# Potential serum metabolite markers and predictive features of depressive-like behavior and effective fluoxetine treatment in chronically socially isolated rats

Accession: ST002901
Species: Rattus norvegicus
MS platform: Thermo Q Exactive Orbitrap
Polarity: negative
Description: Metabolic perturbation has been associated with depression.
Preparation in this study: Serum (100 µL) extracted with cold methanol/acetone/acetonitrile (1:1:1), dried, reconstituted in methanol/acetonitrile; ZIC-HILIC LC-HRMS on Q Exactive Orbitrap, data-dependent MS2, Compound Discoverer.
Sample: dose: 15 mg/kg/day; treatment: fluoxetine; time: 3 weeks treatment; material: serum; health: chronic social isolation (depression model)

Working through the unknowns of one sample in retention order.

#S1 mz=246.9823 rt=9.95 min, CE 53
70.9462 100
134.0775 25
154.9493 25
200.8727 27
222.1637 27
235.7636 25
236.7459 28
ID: Likely inorganic or metal-containing ion.

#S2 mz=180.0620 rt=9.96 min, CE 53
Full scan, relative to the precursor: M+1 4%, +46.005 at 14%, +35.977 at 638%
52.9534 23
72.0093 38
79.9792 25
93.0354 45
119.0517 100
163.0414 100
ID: No confident formula. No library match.

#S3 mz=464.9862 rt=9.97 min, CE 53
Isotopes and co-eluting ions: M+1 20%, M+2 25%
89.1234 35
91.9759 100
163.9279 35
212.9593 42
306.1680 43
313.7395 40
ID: Likely inorganic or metal-containing ion.

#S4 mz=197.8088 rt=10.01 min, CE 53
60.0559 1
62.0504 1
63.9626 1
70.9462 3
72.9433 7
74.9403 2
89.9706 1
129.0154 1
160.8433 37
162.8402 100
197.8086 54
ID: Likely inorganic or metal-containing ion.

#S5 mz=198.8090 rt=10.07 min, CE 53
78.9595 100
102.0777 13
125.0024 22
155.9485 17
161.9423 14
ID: Likely inorganic or metal-containing ion.

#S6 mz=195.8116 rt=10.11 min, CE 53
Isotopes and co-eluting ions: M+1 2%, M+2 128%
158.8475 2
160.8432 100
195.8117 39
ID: Likely inorganic or metal-containing ion.

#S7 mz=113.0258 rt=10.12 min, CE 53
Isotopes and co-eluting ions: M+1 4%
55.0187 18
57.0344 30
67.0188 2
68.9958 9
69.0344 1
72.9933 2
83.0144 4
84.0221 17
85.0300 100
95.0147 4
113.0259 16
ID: No confident formula. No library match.

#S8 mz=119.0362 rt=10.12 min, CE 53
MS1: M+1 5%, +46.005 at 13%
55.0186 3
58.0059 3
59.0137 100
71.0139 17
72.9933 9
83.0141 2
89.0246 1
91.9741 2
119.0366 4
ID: Ion formula probably C5H3N4-. This ion alone may not settle the call. Much of the strong signal is not assigned to this ion.
